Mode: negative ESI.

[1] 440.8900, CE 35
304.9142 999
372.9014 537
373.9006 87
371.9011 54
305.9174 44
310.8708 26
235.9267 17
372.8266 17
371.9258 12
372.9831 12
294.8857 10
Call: Reads as inorganic or metal-containing ion.

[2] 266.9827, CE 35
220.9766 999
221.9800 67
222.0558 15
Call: Reads as inorganic or metal-containing ion.

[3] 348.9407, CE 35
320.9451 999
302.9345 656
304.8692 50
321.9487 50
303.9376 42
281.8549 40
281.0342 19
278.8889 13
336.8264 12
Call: Reads as inorganic or metal-containing ion.

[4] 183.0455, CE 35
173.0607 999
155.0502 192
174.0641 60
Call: The ion is C12H7O2-. Much of the strong signal is not assigned to this ion.

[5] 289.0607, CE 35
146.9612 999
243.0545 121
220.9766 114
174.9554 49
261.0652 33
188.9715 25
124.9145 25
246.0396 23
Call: Reads as inorganic or metal-containing ion.

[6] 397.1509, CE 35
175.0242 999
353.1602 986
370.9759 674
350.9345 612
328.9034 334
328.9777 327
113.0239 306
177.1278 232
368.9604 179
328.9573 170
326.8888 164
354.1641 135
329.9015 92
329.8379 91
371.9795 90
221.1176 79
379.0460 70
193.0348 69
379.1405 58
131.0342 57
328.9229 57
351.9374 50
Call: Likely formula C19H26O9 ([M-H]-, ion C19H25O9-). Much of the strong signal is not assigned to this ion.

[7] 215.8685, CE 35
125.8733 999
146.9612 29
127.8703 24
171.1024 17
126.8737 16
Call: Reads as inorganic or metal-containing ion.

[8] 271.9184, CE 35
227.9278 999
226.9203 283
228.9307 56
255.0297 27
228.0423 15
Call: Reads as inorganic or metal-containing ion.

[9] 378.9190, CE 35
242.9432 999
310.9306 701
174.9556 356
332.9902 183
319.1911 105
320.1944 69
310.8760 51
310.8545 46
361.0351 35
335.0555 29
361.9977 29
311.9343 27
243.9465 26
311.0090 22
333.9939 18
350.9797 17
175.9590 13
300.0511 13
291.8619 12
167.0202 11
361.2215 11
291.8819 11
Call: Reads as inorganic or metal-containing ion.

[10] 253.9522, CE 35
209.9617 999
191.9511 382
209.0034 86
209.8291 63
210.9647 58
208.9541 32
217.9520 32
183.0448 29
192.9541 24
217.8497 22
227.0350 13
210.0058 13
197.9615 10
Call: Reads as inorganic or metal-containing ion.

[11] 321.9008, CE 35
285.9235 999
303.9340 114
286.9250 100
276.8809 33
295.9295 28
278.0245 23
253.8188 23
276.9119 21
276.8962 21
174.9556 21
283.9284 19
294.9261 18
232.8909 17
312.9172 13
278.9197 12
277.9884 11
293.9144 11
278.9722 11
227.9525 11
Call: Best ion formula, uncertain: C11H4Cl4NO2-.
Chance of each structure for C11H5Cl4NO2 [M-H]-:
  Pyrrolomycin C, O=C(c1cc(Cl)c(Cl)[nH]1)c1cc(Cl)cc(Cl)c1O (0.30)
  other (0.70)
Fragment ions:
  285.9235 = C11H3Cl3NO2-

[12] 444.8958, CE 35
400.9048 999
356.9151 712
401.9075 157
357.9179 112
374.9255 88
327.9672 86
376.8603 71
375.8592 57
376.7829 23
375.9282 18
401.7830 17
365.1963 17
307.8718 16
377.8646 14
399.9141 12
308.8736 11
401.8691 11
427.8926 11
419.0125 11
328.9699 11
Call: Reads as inorganic or metal-containing ion.

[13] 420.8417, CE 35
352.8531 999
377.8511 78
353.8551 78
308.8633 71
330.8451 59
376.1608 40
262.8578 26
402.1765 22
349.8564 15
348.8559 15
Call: Reads as inorganic or metal-containing ion.

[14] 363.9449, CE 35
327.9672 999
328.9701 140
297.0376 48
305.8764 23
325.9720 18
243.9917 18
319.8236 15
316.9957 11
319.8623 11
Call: Reads as inorganic or metal-containing ion.

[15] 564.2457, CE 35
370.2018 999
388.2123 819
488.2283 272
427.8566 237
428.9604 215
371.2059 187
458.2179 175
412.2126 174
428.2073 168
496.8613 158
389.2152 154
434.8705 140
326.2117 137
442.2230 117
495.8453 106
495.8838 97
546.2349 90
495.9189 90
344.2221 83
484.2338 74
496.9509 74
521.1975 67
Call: Best ion formula, uncertain: C28H38NO11-.
Fragment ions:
  326.2117 = C21H28NO2-
  344.2221 = C21H30NO3-
  370.2018 = C22H28NO4-
  388.2123 = C22H30NO5-
  412.2126 = C24H30NO5-
  428.2073 = C24H30NO6-
  442.2230 = C25H32NO6-
  458.2179 = C25H32NO7-
  484.2338 = C27H34NO7-
  488.2283 = C26H34NO8-
  546.2349 = C28H36NO10-

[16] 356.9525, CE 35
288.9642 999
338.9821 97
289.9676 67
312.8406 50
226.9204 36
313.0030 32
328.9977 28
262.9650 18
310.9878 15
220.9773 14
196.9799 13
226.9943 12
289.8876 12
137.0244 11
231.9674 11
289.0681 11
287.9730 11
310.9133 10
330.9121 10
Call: Reads as inorganic or metal-containing ion.

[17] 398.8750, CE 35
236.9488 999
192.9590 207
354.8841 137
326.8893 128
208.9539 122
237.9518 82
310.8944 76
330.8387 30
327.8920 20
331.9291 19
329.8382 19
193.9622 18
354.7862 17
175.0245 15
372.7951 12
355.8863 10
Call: Reads as inorganic or metal-containing ion.

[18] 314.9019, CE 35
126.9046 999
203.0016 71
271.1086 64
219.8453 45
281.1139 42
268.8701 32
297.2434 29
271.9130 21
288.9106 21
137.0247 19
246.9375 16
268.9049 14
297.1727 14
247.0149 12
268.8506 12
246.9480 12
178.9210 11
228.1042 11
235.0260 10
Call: Reads as inorganic or metal-containing ion.

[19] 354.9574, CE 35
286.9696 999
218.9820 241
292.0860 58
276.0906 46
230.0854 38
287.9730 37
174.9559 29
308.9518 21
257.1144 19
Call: Reads as inorganic or metal-containing ion.

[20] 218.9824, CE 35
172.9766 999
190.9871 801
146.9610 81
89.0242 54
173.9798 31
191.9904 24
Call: Reads as inorganic or metal-containing ion.

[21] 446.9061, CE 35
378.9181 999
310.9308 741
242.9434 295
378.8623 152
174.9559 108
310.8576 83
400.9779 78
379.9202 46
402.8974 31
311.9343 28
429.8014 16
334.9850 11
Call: Reads as inorganic or metal-containing ion.

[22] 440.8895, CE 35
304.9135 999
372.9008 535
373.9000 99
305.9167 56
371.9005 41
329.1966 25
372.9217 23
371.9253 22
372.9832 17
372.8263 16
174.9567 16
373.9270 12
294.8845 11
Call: Reads as inorganic or metal-containing ion.
